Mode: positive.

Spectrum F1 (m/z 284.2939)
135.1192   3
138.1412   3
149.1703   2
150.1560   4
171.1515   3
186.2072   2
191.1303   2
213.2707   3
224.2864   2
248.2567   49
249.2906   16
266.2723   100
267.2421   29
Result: Best ion formula, uncertain: C18H38NO+. RT 4761 s.

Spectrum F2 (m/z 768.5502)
585.5013   3
627.5630   100
628.3334   3
649.0296   2
708.8676   5
709.5121   13 "C41H74O7P+"
710.9155   2
725.5040   16
732.6068   2
750.7471   6
751.5657   4
Result: Tentatively the lipid PA 40:5 (C43H75O8P, [M+NH4]+). This scan alone may not settle the call. RT 4763 s.

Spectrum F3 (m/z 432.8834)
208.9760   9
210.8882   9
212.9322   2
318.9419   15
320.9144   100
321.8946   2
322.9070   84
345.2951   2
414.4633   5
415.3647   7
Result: Likely inorganic or metal-containing ion. This scan alone may not settle the call. RT 4765 s.

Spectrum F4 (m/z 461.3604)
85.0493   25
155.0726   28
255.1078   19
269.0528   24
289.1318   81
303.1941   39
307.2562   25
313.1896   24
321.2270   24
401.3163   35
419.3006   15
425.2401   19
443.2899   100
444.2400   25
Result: Best ion formula, uncertain: C29H49O4+. RT 4766 s.

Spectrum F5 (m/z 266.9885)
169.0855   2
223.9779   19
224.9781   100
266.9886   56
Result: Likely inorganic or metal-containing ion. RT 4769 s.

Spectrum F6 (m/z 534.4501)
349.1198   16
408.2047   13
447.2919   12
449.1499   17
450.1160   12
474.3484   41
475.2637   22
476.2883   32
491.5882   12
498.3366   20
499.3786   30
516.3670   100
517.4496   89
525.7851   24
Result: Best ion formula, uncertain: C33H60NO4+. This scan alone may not settle the call. Some main peaks are unassigned, so the spectrum may be mixed. RT 4771 s.

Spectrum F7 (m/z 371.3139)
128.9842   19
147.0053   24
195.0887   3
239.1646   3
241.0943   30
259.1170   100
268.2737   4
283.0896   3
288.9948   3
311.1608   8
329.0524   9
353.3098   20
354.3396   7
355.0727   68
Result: Ion formula C22H43O4+; adduct and structure open. This scan alone may not settle the call. Some main peaks are unassigned, so the spectrum may be mixed. RT 4775 s.

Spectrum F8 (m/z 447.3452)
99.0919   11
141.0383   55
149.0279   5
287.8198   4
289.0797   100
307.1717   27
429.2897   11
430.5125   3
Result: Best ion formula, uncertain: C28H47O4+. This scan alone may not settle the call. Some main peaks are unassigned, so the spectrum may be mixed. RT 4777 s.

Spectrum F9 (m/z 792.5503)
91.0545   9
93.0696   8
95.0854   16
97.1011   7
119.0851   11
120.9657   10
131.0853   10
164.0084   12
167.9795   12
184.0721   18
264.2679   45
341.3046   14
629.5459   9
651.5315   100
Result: Ion formula C45H79NO8P+; adduct and structure open. RT 4779 s.

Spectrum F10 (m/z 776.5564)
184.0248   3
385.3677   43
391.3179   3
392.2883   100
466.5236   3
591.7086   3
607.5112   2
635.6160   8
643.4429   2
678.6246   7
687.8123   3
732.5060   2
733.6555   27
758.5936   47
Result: Best ion formula, uncertain: C45H79NO7P+. RT 4786 s.

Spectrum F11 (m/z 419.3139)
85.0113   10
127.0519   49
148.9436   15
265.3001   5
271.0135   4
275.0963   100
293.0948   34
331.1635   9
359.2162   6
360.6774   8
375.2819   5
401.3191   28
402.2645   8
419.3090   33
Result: Ion formula C26H43O4+; adduct and structure open. This scan alone may not settle the call. Some main peaks are unassigned, so the spectrum may be mixed. RT 4788 s.

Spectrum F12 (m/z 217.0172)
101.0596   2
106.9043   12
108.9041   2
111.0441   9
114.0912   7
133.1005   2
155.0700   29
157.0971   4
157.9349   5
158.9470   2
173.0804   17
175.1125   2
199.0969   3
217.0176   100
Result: Fragments with one fitting formula: 111.0441 C6H7O2+. RT 4789 s.

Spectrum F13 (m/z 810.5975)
183.9797   27
618.6914   2
627.6821   16
630.7376   20
648.7982   7
712.6299   4
751.5490   100 "C43H78NO7P+•"
793.6086   11
Result: Best ion formula, uncertain: C46H85NO8P+. RT 4791 s.

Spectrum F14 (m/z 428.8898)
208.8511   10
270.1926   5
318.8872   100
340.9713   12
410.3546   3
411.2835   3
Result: Best ion formula, uncertain: C9H16Cl6O4P+. This scan alone may not settle the call. RT 4800 s.

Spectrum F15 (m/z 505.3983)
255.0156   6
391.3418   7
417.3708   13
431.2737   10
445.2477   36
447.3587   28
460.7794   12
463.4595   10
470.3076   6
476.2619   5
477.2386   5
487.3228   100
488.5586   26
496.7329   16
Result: Best ion formula, uncertain: C30H53N2O4+. This scan alone may not settle the call. Some main peaks are unassigned, so the spectrum may be mixed. RT 4802 s.

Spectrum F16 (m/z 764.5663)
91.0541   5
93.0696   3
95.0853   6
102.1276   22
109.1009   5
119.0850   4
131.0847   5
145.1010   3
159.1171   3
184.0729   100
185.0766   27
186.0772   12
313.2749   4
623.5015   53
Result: Fragments with one fitting formula: 131.0847 C10H11+, 102.1276 C6H16N+, 95.0853 C7H11+, 91.0541 C7H7+. RT 4805 s.

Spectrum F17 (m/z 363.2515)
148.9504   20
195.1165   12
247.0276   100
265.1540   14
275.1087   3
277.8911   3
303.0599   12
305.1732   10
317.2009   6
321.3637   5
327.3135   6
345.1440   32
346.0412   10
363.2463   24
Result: Best ion formula, uncertain: C22H35O4+. This scan alone may not settle the call. Some main peaks are unassigned, so the spectrum may be mixed. RT 4807 s.

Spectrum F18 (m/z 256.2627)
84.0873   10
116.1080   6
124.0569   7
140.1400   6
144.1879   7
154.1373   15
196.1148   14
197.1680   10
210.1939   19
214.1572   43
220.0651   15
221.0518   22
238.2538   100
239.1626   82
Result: Best ion formula, uncertain: C16H34NO+. RT 4813 s.

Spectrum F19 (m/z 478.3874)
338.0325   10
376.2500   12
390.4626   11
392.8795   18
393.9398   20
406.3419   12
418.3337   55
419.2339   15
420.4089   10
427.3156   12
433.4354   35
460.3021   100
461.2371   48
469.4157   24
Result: Best ion formula, uncertain: C29H52NO4+. RT 4819 s.

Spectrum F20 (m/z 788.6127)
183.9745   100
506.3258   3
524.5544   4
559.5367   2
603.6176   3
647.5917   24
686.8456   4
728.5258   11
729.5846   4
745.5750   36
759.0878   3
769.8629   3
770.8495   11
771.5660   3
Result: Best ion formula, uncertain: C44H87NO8P+. RT 4823 s.

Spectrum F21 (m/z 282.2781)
95.0855   11 "C7H11+"
97.1011   16 "C7H13+"
100.0756   7 "C5H10NO+"
109.1011   9 "C8H13+"
111.1168   11 "C8H15+"
114.0912   14 "C6H12NO+"
121.1011   9 "C9H13+"
128.1068   10 "C7H14NO+"
135.1167   13 "C10H15+"
149.1323   13 "C11H17+"
163.1478   8
247.2417   39 "C18H31+"
265.2522   33 "C18H33O+"
282.2788   100 "precursor"
Result: Tentatively the lipid FA 18:1 amide (C18H35NO, [M+H]+). RT 4826 s.

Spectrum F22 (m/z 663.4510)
439.2024   13 "C26H32O4P+"
495.2645   100 "C30H40O4P+"
551.3276   65 "C34H48O4P+"
607.3896   16 "C38H56O4P+"
Result: Likely Tris(2,4-di-tert-butylphenyl)phosphate, CC(C)(C)c1ccc(OP(=O)(Oc2ccc(C(C)(C)C)cc2C(C)(C)C)Oc2ccc(C(C)(C)C)cc2C(C)(C)C)c(C(C)(C)C)c1 (C42H63O4P, [M+H]+). RT 4828 s.
Structure candidates for C42H63O4P [M+H]+, most likely first: 0.80 Tris(2,4-di-tert-butylphenyl)phosphate, CC(C)(C)c1ccc(OP(=O)(Oc2ccc(C(C)(C)C)cc2C(C)(C)C)Oc2ccc(C(C)(C)C)cc2C(C)(C)C)c(C(C)(C)C)c1; 0.04 tris(3,5-ditert-butylphenyl) phosphate, CC(C)(C)c1cc(OP(=O)(Oc2cc(C(C)(C)C)cc(C(C)(C)C)c2)Oc2cc(C(C)(C)C)cc(C(C)(C)C)c2)cc(C(C)(C)C)c1; 0.16 none of these

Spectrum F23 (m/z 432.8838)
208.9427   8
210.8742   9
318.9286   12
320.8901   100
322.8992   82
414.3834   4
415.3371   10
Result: Likely inorganic or metal-containing ion. This scan alone may not settle the call. RT 4832 s.

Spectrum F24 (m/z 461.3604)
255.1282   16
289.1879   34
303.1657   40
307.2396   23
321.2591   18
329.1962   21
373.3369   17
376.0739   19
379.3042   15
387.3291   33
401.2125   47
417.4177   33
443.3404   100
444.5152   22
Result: Best ion formula, uncertain: C29H49O4+. This scan alone may not settle the call. RT 4833 s.

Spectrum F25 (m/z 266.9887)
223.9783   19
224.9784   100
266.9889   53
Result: Likely inorganic or metal-containing ion. RT 4836 s.

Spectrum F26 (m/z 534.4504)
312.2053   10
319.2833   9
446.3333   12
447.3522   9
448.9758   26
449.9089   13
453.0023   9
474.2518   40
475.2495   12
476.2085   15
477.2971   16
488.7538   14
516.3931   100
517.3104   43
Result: Best ion formula, uncertain: C33H60NO4+. This scan alone may not settle the call. Some main peaks are unassigned, so the spectrum may be mixed. RT 4838 s.

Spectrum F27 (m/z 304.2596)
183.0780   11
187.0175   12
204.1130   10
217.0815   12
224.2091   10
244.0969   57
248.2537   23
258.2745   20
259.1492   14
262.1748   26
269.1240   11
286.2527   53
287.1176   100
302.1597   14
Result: Ion formula C18H35NNaO+; adduct and structure open. Another ion of the same compound would help confirm this. Some main peaks are unassigned, so the spectrum may be mixed. RT 4841 s.

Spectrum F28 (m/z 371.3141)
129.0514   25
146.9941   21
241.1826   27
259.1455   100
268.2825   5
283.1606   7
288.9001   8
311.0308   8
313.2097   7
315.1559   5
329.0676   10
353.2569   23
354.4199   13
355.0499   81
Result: Ion formula C22H43O4+; adduct and structure open. This scan alone may not settle the call. Some main peaks are unassigned, so the spectrum may be mixed. RT 4842 s.

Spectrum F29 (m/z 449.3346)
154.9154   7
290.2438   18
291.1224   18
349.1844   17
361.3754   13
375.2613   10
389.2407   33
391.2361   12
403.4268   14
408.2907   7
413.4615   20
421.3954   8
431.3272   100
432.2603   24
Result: Best ion formula, uncertain: C26H45N2O4+. RT 4847 s.

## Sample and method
Sample origin: Mus musculus
Mass spectrometer: LTQ Orbitrap Velos
Sample: treatment: wild-type West Nile virus; strain: C57BL/6J; method: LC-MS/MS lipidomics, positive mode, C18 150 mm; material: brain cortex; extract: MPLEx chloroform/methanol, lipid phase; time: 2 days
Data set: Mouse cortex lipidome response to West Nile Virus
